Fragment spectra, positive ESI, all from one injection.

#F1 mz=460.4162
93.070 / 10.6 "C7H9+"
107.084 / 12.1
127.109 / 10.4
133.099 / 12.5
135.116 / 37.1 "C10H15+"
147.119 / 10.2
149.132 / 19.3 "C11H17+"
159.067 / 19.7
177.164 / 9.6 "C13H21+"
187.149 / 12.1 "C14H19+"
189.163 / 13.1 "C14H21+"
191.181 / 29.4 "C14H23+"
203.180 / 16.6 "C15H23+"
229.196 / 10.3 "C17H25+"
383.315 / 49.8
407.363 / 15.4
425.381 / 44.9 "C30H49O+ (loss of H2O + NH3)"
460.416 / 100.0 "C30H54NO2+ (precursor)"
Result: C30H54NO2+; most likely C30H50O2 as [M+NH4]+. No structure assigned. (p = 0.93). Eluted at 4.8 min.
Possible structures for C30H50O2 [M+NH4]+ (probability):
  diepoxysqualene, CC(=CCCC=C(C)CCC=C(C)CCC1OC1(C)C)CCC=C(C)CCC1OC1(C)C: 0.15
  alpha-Onocerin, C=C1CCC2C(C)(C)C(O)CCC2(C)C1CCC1C(=C)CCC2C(C)(C)C(O)CCC12C: 0.06
  Lup-20(29)-ene-2alpha,3beta-diol, C=C(C)C1CCC2(C)CCC3(C)C(CCC4C5(C)CC(O)C(O)C(C)(C)C5CCC43C)C12: 0.04
  29-Hydroxyfriedelan-3-one, CC1C(=O)CCC2C1(C)CCC1C2(C)CCC2(C)C3CC(C)(CO)CCC3(C)CCC12C: 0.03
  none of these: 0.72

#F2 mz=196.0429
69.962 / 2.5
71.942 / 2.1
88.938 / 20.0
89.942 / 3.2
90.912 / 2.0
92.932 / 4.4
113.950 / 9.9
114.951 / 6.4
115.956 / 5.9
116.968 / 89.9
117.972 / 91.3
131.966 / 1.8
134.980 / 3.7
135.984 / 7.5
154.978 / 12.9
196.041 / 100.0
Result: Likely inorganic or metal-containing ion. (p = 0.80). Eluted at 4.6 min.

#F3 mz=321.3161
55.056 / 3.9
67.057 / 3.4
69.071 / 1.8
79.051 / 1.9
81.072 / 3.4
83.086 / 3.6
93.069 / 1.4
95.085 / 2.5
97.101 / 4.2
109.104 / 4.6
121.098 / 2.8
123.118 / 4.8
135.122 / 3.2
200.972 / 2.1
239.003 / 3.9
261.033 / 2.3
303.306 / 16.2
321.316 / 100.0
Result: Ion formula probably C22H41O+. Another ion of the same compound would help confirm this. Eluted at 4.5 min.

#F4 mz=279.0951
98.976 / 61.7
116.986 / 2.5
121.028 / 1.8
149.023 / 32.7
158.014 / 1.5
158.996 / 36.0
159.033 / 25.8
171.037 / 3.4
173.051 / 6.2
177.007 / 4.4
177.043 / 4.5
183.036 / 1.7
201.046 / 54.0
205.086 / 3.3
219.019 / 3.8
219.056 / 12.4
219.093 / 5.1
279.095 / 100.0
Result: Ion formula C18H16OP+; adduct and structure open. Some main peaks are unassigned, so the spectrum may be mixed. Eluted at 5.2 min.

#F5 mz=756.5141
184.074 / 3.4 "C5H15NO4P+"
195.042 / 1.1
207.999 / 3.8
231.212 / 1.1
284.336 / 1.5
313.275 / 3.7 "C19H37O3+"
339.285 / 2.0
433.317 / 1.2
549.474 / 2.3
597.488 / 5.6
597.510 / 2.4 "C36H69O6+"
615.498 / 29.4 "C39H67O5+"
669.448 / 3.2 "C37H66O8P+ (loss of C4H9NO)"
697.444 / 1.1
720.497 / 7.6 "C41H71NO7P+ (loss of 2 H2O)"
738.454 / 1.2
738.503 / 12.0 "C41H73NO8P+ (loss of H2O)"
756.515 / 100.0 "C41H75NO9P+ (precursor)"
Result: Ion formula probably C41H75NO9P+. (p = 0.62). Eluted at 5.1 min.

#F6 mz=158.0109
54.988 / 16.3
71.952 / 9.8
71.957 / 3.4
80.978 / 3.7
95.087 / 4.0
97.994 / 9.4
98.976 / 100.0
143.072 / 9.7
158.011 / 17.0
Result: Likely inorganic or metal-containing ion. (p = 0.80). Eluted at 5.1 min.

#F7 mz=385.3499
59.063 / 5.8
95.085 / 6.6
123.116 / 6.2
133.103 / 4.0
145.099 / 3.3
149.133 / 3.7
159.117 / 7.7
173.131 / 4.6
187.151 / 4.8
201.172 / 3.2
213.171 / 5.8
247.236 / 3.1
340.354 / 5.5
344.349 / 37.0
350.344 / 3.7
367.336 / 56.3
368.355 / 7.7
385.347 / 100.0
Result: Fragments with one fitting formula: 159.117 C12H15+, 149.133 C11H17+, 123.116 C9H15+, 95.085 C7H11+. Eluted at 4.6 min.

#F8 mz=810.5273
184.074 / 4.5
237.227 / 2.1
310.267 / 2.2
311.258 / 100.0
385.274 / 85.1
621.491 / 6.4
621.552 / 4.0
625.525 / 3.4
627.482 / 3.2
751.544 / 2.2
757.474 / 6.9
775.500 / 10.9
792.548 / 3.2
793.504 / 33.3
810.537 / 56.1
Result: Neutral losses: NH3 to 793.504. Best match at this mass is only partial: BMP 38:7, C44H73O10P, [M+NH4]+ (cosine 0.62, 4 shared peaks). Eluted at 4.5 min.

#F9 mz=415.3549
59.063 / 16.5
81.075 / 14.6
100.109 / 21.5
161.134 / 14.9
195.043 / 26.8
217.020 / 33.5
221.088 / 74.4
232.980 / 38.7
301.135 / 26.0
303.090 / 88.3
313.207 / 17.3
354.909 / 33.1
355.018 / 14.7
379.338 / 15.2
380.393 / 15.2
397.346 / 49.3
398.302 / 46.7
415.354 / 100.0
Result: Neutral losses: H2O to 397.346. Eluted at 4.4 min.

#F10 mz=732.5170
124.999 / 2.4
184.072 / 85.1 "C5H15NO4P+"
339.290 / 6.0 "C21H39O3+"
342.381 / 2.3
538.301 / 2.3
573.490 / 100.0 "C37H65O4+"
591.491 / 17.6 "C37H68O3P+"
679.519 / 2.7
714.508 / 87.9 "C39H73NO8P+ (loss of H2O)"
Result: Ion formula probably C39H75NO9P+. (p = 0.74). Eluted at 4.4 min.

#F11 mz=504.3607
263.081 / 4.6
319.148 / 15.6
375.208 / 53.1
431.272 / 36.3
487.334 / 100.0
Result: Neutral losses: NH3 to 487.334. Formula candidates: C29H50N3O2S+ (score 0.15, explains 100%). Eluted at 5.1 min.

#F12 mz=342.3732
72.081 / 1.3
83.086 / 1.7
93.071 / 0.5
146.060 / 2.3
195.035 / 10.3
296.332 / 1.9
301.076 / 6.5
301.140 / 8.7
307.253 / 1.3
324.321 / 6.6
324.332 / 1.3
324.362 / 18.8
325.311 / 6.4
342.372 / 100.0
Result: Ion formula C22H48NO+; adduct and structure open. Eluted at 4.6 min.

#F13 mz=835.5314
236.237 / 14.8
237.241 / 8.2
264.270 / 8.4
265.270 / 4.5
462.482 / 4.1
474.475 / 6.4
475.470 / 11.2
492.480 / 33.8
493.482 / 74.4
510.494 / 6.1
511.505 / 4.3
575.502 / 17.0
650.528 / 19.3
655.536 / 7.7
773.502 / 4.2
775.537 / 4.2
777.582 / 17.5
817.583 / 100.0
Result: Ion formula C43H80O13P+; adduct and structure open. Another ion of the same compound would help confirm this. Eluted at 5.2 min.

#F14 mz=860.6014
184.072 / 8.1
361.273 / 8.6 "C23H37O3+"
385.275 / 10.6 "C25H37O3+"
461.267 / 1.1
506.361 / 10.7 "C26H53NO6P+"
523.286 / 0.5
671.496 / 1.2
798.610 / 1.4
824.588 / 2.0
825.516 / 0.5
842.588 / 12.2 "C46H85NO10P+ (loss of H2O)"
843.512 / 2.8
843.552 / 0.7
860.598 / 100.0 "C46H87NO11P+ (precursor)"
Result: Ion formula probably C46H87NO11P+. (p = 0.80). Eluted at 4.6 min.
Possible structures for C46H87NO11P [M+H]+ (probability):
  CCCCCCCCCCCCCCCCCC(=O)OCC(COP(=O)(O)OCC[N+](C)(C)C)OC(=O)CCCCCCC1C(O)CC(=O)C1C=CC(O)CCCCC: 0.09
  CCCCCCCCCCCCCCCCCC(=O)OC(COC(=O)CCCCCCC1C(O)CC(=O)C1C=CC(O)CCCCC)COP(=O)(O)OCC[N+](C)(C)C: 0.04
  none of these: 0.87

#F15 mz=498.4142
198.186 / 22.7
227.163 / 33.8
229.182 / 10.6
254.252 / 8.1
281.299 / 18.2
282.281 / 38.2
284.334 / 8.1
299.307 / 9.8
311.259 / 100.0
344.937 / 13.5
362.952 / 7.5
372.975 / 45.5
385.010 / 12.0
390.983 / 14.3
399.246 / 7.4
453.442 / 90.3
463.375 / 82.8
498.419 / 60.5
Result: Ion formula probably C29H56NO5+. Eluted at 5.2 min.

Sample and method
Sample origin: Homo sapiens
Run details: method: positive mode QTOF; material: cultured liver cells; strain: HepG2
Dataset: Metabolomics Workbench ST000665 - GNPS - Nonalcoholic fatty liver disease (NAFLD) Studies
Keywords: Metabolomics Workbench, ST000665, MS analysis
